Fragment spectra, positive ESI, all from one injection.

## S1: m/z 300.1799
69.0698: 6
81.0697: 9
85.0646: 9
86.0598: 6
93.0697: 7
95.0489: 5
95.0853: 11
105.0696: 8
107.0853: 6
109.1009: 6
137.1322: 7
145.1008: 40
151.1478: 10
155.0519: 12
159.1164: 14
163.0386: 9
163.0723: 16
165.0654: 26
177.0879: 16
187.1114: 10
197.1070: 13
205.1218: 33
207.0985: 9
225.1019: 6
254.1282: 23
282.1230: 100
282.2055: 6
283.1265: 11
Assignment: Composition C15H26NO5+; not identified further. A better scan would help confirm this. Some main peaks are unassigned, so the spectrum may be mixed. Observed at 4.4 min.

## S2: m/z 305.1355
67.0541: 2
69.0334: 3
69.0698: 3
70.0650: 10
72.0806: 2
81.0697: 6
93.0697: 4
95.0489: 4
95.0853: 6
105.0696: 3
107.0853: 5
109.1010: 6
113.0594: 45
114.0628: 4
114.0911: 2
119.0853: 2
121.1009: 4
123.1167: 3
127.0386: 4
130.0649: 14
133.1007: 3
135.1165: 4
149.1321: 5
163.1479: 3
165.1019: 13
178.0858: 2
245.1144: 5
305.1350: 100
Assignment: Mass differences fit C2H4O2 to 245.1144. By mass alone: 165.1019 C9H13N2O+, 163.1479 C12H19+, 149.1321 C11H17+, 135.1165 C10H15+, 133.1007 C10H13+, 130.0649 C9H8N+, 127.0386 C6H7O3+, 123.1167 C9H15+, 119.0853 C9H11+, 113.0594 C6H9O2+, 109.1010 C8H13+, 107.0853 C8H11+, 105.0696 C8H9+, 95.0853 C7H11+, 95.0489 C6H7O+, 93.0697 C7H9+, 81.0697 C6H9+, 72.0806 C4H10N+, 70.0650 C4H8N+, 69.0698 C5H9+, 69.0334 C4H5O+, 67.0541 C5H7+. Possible markers: 130.0649 (indole methylene), 70.0650 (proline immonium). Observed at 4.4 min.

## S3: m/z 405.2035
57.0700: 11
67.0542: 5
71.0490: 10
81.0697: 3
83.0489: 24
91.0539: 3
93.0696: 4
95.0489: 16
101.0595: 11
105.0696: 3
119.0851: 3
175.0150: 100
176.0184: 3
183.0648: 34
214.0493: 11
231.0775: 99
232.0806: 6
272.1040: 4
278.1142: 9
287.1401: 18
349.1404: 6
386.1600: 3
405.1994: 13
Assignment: By mass alone: 101.0595 C5H9O2+, 95.0489 C6H7O+, 83.0489 C5H7O+, 71.0490 C4H7O+, 67.0542 C5H7+, 57.0700 C4H9+. Observed at 4.4 min.

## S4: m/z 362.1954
55.0544: 4 = C4H7+
67.0542: 9 = C5H7+
69.0698: 7 = C5H9+
79.0541: 28 = C6H7+
81.0697: 14 = C6H9+
85.0282: 9 = C4H5O2+
91.0540: 12 = C7H7+
93.0697: 12 = C7H9+
95.0489: 14 = C6H7O+
95.0853: 6 = C7H11+
97.0646: 11 = C6H9O+
105.0696: 12 = C8H9+
107.0853: 12 = C8H11+
109.0645: 4 = C7H9O+
111.0802: 5 = C7H11O+
117.0696: 5 = C9H9+
119.0853: 9 = C9H11+
120.0441: 100 = C7H6NO+
121.1009: 4
131.0852: 5 = C10H11+
133.1009: 4 = C10H13+
138.0547: 56 = C7H8NO2+
143.0850: 4 = C11H11+
145.1009: 7 = C11H13+
147.1164: 6 = C11H15+
163.0726: 6
177.0880: 7
207.0993: 8
Assignment: Likely formula C20H27NO5 ([M+H]+, ion C20H28NO5+). Observed at 4.4 min.

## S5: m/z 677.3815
348.1878: 6
375.1985: 3
393.2096: 2
394.1931: 18
447.2561: 10
493.2615: 20
494.2648: 3
546.3243: 6 = C26H45N5NaO6+
574.3187: 3 = C27H45N5NaO7+
591.3459: 5
592.3295: 65 = C27H47N5NaO8+
593.3325: 11
677.3807: 100 = precursor
Assignment: Best ion formula, uncertain: C31H54N6NaO9+. This ion alone may not settle the call. Observed at 4.5 min.

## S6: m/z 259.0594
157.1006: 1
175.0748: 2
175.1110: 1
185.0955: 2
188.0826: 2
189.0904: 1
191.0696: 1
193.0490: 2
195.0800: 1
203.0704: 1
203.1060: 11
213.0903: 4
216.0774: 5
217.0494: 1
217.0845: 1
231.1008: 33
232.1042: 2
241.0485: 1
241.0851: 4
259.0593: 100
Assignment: Composition C14H11O5+; not identified further. A better scan would help confirm this. Observed at 4.5 min.

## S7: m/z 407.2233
67.0542: 10 = C5H7+
69.0698: 7 = C5H9+
71.0491: 7 = C4H7O+
79.0541: 8 = C6H7+
81.0697: 10 = C6H9+
91.0540: 7 = C7H7+
93.0697: 11 = C7H9+
95.0489: 19 = C6H7O+
95.0854: 7 = C7H11+
97.0646: 6 = C6H9O+
105.0696: 8 = C8H9+
107.0852: 8 = C8H11+
119.0853: 7 = C9H11+
121.0645: 7 = C8H9O+
131.0853: 7 = C10H11+
163.0723: 33 = C6H7N6+
177.0879: 97 = C7H9N6+
183.0648: 38 = C9H11O4+
184.0719: 7 = C7H10N3O3+
207.0984: 100 = C8H11N6O+
214.0493: 8 = C12H8NO3+
239.1245: 12
253.1399: 12 = C9H21N2O6+
269.1347: 17 = C9H21N2O7+
280.1294: 8 = C13H18N3O4+
283.1505: 31 = C10H23N2O7+
295.1620: 11
301.1606: 9 = C11H21N6O4+
Assignment: Likely formula C15H30N6O7 ([M+H]+, ion C15H31N6O7+). A better scan would help confirm this. Observed at 4.5 min.
Chance of each structure for C15H30N6O7 [M+H]+: 0.31 COCOCN(COC)c1nc(N(CO)COC)nc(N(COC)COC)n1; 0.69 other

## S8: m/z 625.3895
86.0962: 71 = C5H12N+
153.1380: 13 = C9H17N2+
157.1331: 12 = C8H17N2O+
181.1329: 64 = C10H17N2O+
185.1279: 14 = C9H17N2O2+
197.0914: 10 = C9H13N2O3+
209.1279: 100 = C11H17N2O2+
209.1638: 9 = C12H21N2O+
215.1384: 10 = C10H19N2O3+
225.1954: 8 = C13H25N2O+
237.1591: 7 = C13H21N2O2+
264.1701: 13 = C14H22N3O2+
265.1537: 18 = C14H21N2O3+
268.1647: 7 = C13H22N3O3+
282.1801: 15 = C14H24N3O3+
287.1744: 9 = C17H23N2O2+
292.1648: 38 = C15H22N3O3+
310.1753: 23 = C15H24N3O4+
322.2114: 37 = C17H28N3O3+
378.2369: 20 = C20H32N3O4+
393.2483: 19
405.2481: 13
449.2747: 9 = C23H37N4O5+
476.2851: 35 = C24H38N5O5+
579.3848: 10 = C29H51N6O6+
589.3688: 47 = C30H49N6O6+
590.3719: 10
607.3792: 23 = C30H51N6O7+
Assignment: Likely formula C30H52N6O8 ([M+H]+, ion C30H53N6O8+). Observed at 4.5 min.

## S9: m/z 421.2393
72.0807: 6 = C4H10N+
95.0488: 4 = C6H7O+
177.0879: 100 = C7H9N6+
178.0921: 4
179.0699: 12 = C10H11O3+
207.0984: 94 = C8H11N6O+
208.1017: 4
253.1402: 7
258.1122: 3
283.1505: 49
284.1535: 4
301.1609: 7 = C11H21N6O4+
309.1385: 4 = C10H21N4O7+
329.1921: 6 = C13H25N6O4+
Assignment: Likely COCOCN(COC)c1nc(N(COC)COC)nc(N(COC)COC)n1 (C16H32N6O7, [M+H]+). Likely class: Organonitrogen compounds. Observed at 4.6 min.
Chance of each structure for C16H32N6O7 [M+H]+: 0.74 COCOCN(COC)c1nc(N(COC)COC)nc(N(COC)COC)n1; 0.26 other

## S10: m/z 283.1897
57.0700: 4 = C4H9+
69.0698: 11 = C5H9+
81.0697: 5 = C6H9+
83.0853: 4 = C6H11+
95.0853: 6 = C7H11+
105.0697: 4
107.0852: 5 = C8H11+
109.1008: 5 = C8H13+
121.1009: 4
125.0230: 6 = C6H5O3+
125.0594: 17 = C7H9O2+
149.1321: 4 = C11H17+
153.0542: 26 = C8H9O3+
155.0699: 21 = C8H11O3+
167.0701: 13 = C9H11O3+
177.0878: 100
178.0917: 4
183.0546: 4
191.1061: 5
195.1014: 5 = C11H15O3+
207.0984: 15
209.1164: 6 = C12H17O3+
209.1512: 5
219.1737: 9 = C15H23O+
242.0922: 5
247.1687: 8 = C16H23O2+
265.1791: 77 = C16H25O3+
266.1825: 7
Assignment: Likely formula C16H26O4 ([M+H]+, ion C16H27O4+). Observed at 4.6 min.

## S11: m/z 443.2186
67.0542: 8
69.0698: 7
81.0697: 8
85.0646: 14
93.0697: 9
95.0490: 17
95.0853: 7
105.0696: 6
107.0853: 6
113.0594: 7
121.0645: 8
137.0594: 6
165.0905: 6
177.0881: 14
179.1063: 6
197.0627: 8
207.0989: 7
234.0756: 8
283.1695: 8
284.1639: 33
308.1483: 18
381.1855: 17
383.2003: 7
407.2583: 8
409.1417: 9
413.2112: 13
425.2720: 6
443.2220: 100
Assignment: By mass alone: 121.0645 C8H9O+, 113.0594 C6H9O2+, 107.0853 C8H11+, 105.0696 C8H9+, 95.0853 C7H11+, 95.0490 C6H7O+, 93.0697 C7H9+, 85.0646 C5H9O+, 81.0697 C6H9+, 69.0698 C5H9+, 67.0542 C5H7+. Observed at 4.6 min.

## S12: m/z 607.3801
86.0962: 78 = C5H12N+
153.1382: 15 = C9H17N2+
157.1331: 13 = C8H17N2O+
181.1330: 68 = C10H17N2O+
185.1280: 13 = C9H17N2O2+
197.0916: 11 = C9H13N2O3+
209.1279: 100 = C11H17N2O2+
209.1639: 9 = C12H21N2O+
215.1384: 11 = C10H19N2O3+
225.1956: 8 = C13H25N2O+
237.1590: 8 = C13H21N2O2+
264.1700: 13 = C14H22N3O2+
265.1535: 18 = C14H21N2O3+
282.1804: 15 = C14H24N3O3+
286.1753: 8 = C13H24N3O4+
287.1748: 8 = C17H23N2O2+
292.1647: 38 = C15H22N3O3+
310.1752: 23 = C15H24N3O4+
322.2115: 41 = C17H28N3O3+
378.2373: 16 = C20H32N3O4+
393.2485: 18 = C20H33N4O4+
405.2481: 11 = C21H33N4O4+
449.2740: 7 = C23H37N4O5+
476.2852: 31 = C24H38N5O5+
494.2955: 7 = C24H40N5O6+
579.3846: 8 = C29H51N6O6+
589.3690: 30 = C30H49N6O6+
607.3809: 9 = precursor
Assignment: Likely formula C30H50N6O7 ([M+H]+, ion C30H51N6O7+). Observed at 4.6 min.
Chance of each structure for C30H50N6O7 [M+H]+: 0.16 fusahexin, CC(C)CC1NC(=O)C(C)NC(=O)C(CC(C)C)NC(=O)C(CC(C)C)NC(=O)C2CCC3OC(C)C(NC1=O)C(=O)N32; 0.84 other

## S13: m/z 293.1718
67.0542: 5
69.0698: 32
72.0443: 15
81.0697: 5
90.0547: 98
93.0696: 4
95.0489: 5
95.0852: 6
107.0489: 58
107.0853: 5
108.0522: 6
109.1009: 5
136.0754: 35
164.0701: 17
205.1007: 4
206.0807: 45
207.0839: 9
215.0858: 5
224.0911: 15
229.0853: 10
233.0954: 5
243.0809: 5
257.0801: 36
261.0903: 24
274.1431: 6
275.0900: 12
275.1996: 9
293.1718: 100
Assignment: By mass alone: 109.1009 C8H13+, 95.0852 C7H11+, 95.0489 C6H7O+, 90.0547 C3H8NO2+, 81.0697 C6H9+, 72.0443 C3H6NO+, 69.0698 C5H9+. Observed at 4.6 min.

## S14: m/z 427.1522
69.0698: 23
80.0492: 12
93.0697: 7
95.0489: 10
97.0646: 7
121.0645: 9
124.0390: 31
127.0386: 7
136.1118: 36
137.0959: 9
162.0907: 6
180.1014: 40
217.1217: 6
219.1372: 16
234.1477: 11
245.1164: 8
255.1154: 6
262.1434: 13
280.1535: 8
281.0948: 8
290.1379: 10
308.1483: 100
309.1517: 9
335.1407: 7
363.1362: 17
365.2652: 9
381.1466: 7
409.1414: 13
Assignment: Mass differences fit H2O to 409.1414, CH2O2 + H2O to 363.1362. Ranked ion formulas (unconfirmed): C19H27N2O7S+ 0.79. The first would be C19H26N2O7S as [M+H]+. If C19H27N2O7S+: peaks explained: 409.1414 C19H25N2O6S+, 381.1466 C18H25N2O5S+, 363.1362 C18H23N2O4S+, 335.1407 C17H23N2O3S+, 308.1483 C16H22NO5+, 290.1379 C16H20NO4+, 281.0948 C13H17N2O3S+, 280.1535 C15H22NO4+, 262.1434 C15H20NO3+, 255.1154 C12H19N2O2S+, 245.1164 C15H17O3+, 234.1477 C14H20NO2+, 219.1372 C14H19O2+, 217.1217 C14H17O2+, 180.1014 C10H14NO2+, 162.0907 C10H12NO+, 137.0959 C9H13O+, 136.1118 C9H14N+, 127.0386 C6H7O3+, 124.0390 C6H6NO2+, 121.0645 C8H9O+, 97.0646 C6H9O+, 95.0489 C6H7O+, 93.0697 C7H9+, 80.0492 C5H6N+, 69.0698 C5H9+. Observed at 4.6 min.

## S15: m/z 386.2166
69.0698: 21 = C5H9+
72.0807: 88 = C4H10N+
81.0697: 26 = C6H9+
93.0696: 24 = C7H9+
95.0489: 46 = C6H7O+
95.0853: 22 = C7H11+
97.0646: 17 = C6H9O+
105.0697: 17 = C8H9+
107.0853: 27 = C8H11+
118.0859: 35 = C5H12NO2+
121.1009: 17
145.1009: 18 = C11H13+
153.0543: 37 = C8H9O3+
163.1113: 46 = C11H15O+
181.1218: 18 = C11H17O2+
189.1268: 17 = C13H17O+
191.1062: 21 = C12H15O2+
203.0699: 25 = C12H11O3+
205.1219: 51 = C13H17O2+
209.1165: 30 = C12H17O3+
233.1173: 22
241.1219: 48 = C16H17O2+
247.1662: 100
251.1269: 24 = C14H19O4+
262.1794: 22 = C16H24NO2+
304.1896: 18 = C18H26NO3+
308.1848: 27 = C17H26NO4+
350.1952: 25 = C19H28NO5+
Assignment: Likely formula C19H31NO7 ([M+H]+, ion C19H32NO7+). Observed at 4.6 min.

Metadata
Organism or sample type: Alternaria
Acquired on: Q Exactive
Preparation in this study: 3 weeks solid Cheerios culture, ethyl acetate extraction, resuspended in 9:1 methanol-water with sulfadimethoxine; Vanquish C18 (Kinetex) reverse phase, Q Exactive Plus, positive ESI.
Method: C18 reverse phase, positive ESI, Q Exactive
Material: fungal culture extract
Time: 3 weeks
Extract: ethyl acetate
Data set: Chemical and Genetic Fungal Diversity
Repository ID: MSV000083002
